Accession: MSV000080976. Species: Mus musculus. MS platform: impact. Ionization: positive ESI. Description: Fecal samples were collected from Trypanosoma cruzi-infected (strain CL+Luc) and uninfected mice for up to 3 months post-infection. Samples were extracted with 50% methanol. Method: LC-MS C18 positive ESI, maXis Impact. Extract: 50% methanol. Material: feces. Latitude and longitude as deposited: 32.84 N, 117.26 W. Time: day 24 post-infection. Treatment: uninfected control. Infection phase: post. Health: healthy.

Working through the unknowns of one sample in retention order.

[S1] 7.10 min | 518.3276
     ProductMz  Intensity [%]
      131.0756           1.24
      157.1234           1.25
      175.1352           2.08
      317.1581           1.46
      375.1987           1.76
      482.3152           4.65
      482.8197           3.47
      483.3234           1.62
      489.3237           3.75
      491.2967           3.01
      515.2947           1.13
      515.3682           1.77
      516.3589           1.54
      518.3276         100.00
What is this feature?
Tentative composition C26H49NO7P+. This scan alone may not settle the call.

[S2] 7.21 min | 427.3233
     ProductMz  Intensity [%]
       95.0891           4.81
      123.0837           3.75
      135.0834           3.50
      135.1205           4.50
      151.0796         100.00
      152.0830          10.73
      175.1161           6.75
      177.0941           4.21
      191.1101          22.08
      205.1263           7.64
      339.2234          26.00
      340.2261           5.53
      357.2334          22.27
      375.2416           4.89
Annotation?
Tentative composition C28H43O3+. Some main peaks are unassigned, so the spectrum may be mixed.

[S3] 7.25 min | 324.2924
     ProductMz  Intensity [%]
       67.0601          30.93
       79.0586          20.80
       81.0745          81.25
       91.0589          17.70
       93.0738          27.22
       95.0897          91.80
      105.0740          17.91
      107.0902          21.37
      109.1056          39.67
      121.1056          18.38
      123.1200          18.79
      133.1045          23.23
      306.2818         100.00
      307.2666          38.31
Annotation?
Tentative composition C20H38NO2+. This scan alone may not settle the call. Some main peaks are unassigned, so the spectrum may be mixed.

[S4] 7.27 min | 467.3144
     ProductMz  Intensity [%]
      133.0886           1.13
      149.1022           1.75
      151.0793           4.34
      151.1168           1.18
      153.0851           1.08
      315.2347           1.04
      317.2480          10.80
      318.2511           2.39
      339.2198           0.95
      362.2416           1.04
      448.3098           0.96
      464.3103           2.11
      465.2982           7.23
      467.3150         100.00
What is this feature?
Tentative composition C28H44NaO4+. This scan alone may not settle the call.

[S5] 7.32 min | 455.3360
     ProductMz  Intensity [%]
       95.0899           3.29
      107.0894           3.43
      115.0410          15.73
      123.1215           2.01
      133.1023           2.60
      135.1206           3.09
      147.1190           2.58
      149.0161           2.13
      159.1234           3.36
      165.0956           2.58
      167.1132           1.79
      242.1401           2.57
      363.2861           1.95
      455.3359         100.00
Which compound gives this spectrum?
Tentative composition C24H48NaO6+. This scan alone may not settle the call.

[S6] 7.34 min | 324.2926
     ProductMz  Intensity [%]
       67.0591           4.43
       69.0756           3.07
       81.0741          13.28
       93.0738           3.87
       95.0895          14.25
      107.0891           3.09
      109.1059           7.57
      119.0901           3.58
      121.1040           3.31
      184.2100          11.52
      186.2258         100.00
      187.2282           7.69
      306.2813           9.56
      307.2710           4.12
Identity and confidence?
Ion formula C20H38NO2+; adduct and structure open. Some main peaks are unassigned, so the spectrum may be mixed.

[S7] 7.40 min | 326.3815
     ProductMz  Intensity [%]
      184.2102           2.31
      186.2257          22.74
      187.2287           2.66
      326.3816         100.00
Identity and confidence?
Tentative composition C22H48N+. This scan alone may not settle the call.

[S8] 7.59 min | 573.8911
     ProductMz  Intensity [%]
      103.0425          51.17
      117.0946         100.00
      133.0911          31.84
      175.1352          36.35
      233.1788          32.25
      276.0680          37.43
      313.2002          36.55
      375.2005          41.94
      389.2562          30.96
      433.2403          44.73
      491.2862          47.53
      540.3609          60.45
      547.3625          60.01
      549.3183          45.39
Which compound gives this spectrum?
No confident formula. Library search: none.

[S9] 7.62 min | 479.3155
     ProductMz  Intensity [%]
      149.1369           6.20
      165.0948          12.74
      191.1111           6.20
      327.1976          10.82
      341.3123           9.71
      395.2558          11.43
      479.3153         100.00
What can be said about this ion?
Tentative composition C29H44NaO4+. This scan alone may not settle the call.

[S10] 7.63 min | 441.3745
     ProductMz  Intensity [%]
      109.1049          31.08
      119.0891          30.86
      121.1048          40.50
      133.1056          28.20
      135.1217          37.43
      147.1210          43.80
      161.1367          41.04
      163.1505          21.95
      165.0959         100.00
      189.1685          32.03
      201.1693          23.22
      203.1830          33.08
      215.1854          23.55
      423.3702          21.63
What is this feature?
Ion formula C30H49O2+; adduct and structure open. Some main peaks are unassigned, so the spectrum may be mixed.

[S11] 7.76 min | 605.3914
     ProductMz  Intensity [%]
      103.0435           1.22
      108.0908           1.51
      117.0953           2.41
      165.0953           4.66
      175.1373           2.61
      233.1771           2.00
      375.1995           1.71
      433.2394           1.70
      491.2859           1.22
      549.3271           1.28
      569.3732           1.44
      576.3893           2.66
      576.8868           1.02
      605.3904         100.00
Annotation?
Mass differences fit 2 H2O to 569.3732, C4H8 to 549.3271. No confident formula. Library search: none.

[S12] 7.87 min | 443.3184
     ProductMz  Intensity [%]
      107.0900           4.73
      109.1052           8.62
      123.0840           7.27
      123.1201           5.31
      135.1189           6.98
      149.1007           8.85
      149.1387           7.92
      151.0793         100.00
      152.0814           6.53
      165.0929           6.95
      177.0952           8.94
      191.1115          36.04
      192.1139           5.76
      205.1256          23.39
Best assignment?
Tentative composition C28H43O4+. This scan alone may not settle the call. Some main peaks are unassigned, so the spectrum may be mixed.

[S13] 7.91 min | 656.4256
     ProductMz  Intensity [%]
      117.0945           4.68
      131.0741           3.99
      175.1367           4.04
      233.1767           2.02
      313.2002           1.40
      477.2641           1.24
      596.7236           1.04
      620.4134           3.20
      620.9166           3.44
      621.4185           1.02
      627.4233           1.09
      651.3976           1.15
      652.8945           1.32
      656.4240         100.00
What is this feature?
No confident formula. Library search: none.

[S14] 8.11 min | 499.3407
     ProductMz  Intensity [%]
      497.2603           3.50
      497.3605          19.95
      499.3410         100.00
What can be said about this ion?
Tentative composition C29H48NaO5+. This scan alone may not settle the call.

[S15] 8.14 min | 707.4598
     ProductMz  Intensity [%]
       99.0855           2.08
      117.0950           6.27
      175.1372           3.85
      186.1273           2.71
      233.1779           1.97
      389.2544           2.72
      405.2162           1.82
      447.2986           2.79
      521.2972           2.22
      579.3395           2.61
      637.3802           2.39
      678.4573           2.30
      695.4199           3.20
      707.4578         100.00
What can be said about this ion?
Tentative composition C34H68NaO13+. This scan alone may not settle the call.

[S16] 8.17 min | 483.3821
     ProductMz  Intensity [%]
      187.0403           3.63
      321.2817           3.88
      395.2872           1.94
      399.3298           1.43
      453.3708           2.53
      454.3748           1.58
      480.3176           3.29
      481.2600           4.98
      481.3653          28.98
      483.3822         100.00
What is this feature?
Tentative composition C30H52NaO3+. This scan alone may not settle the call.

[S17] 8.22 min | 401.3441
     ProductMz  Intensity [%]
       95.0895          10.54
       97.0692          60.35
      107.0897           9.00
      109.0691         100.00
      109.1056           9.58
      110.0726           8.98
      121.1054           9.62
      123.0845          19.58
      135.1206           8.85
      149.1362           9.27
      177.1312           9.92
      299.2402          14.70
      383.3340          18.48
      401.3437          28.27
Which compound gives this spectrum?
C27H45O2+; most likely C27H44O2 as [M+H]+. No structure assigned. Some main peaks are unassigned, so the spectrum may be mixed.

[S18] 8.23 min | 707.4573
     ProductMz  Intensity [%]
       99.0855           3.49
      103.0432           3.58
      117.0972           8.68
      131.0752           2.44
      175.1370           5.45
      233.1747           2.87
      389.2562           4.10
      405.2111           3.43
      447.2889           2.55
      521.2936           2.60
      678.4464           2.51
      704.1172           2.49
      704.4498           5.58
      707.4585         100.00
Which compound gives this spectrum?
Tentative composition C34H68NaO13+. This scan alone may not settle the call.

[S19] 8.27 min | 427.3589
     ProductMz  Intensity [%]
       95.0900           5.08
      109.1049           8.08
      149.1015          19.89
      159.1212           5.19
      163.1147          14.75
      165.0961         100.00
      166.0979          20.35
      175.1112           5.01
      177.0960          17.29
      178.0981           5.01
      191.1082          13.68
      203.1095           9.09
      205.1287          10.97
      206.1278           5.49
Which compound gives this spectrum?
Tentative composition C29H47O2+. This scan alone may not settle the call. Some main peaks are unassigned, so the spectrum may be mixed.

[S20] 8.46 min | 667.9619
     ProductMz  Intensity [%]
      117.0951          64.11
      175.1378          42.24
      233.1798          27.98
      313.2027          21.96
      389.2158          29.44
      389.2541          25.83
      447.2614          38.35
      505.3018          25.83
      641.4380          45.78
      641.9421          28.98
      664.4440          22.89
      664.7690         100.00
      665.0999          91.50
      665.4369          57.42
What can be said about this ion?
No confident formula. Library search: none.

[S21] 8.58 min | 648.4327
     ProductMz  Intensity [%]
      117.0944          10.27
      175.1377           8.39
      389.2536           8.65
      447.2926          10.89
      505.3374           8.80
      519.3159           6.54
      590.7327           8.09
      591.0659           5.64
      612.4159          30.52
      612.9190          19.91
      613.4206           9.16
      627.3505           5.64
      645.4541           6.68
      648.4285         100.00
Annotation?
Mass differences fit 2 H2O to 612.4159. No confident formula. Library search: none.

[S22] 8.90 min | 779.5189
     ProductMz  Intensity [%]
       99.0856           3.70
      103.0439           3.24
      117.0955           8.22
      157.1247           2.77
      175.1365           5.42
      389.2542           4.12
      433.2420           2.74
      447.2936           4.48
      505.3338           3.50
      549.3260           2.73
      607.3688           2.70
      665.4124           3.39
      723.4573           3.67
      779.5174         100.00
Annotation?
Mass differences fit C4H8 to 723.4573. No confident formula. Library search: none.

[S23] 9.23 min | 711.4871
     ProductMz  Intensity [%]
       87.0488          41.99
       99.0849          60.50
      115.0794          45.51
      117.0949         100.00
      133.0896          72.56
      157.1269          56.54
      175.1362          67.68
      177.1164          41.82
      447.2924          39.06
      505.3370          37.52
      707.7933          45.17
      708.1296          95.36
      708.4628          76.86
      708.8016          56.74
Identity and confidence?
No confident formula. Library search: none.

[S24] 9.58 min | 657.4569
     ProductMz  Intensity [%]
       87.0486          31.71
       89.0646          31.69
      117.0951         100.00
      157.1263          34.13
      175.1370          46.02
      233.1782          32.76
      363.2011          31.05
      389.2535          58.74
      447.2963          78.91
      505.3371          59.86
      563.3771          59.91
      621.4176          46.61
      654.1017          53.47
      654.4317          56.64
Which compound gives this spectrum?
Tentative composition C34H66NaO10+. This spectrum alone may not be enough to confirm it. Some main peaks are unassigned, so the spectrum may be mixed.

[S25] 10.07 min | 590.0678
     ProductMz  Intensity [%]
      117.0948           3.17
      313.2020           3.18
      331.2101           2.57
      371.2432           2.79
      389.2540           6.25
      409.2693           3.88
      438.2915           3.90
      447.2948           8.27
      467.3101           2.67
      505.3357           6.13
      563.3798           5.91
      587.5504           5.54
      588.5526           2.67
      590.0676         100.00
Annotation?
Likely inorganic or metal-containing ion. This scan alone may not settle the call. (p = 0.78)

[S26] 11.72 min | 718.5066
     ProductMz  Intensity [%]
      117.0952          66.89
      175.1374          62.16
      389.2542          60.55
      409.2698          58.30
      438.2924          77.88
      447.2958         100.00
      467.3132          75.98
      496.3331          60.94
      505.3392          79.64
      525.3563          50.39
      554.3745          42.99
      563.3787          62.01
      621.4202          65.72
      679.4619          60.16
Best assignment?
Formula candidates: C38H73NO9P+ (score 0.26, explains 83%). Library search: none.
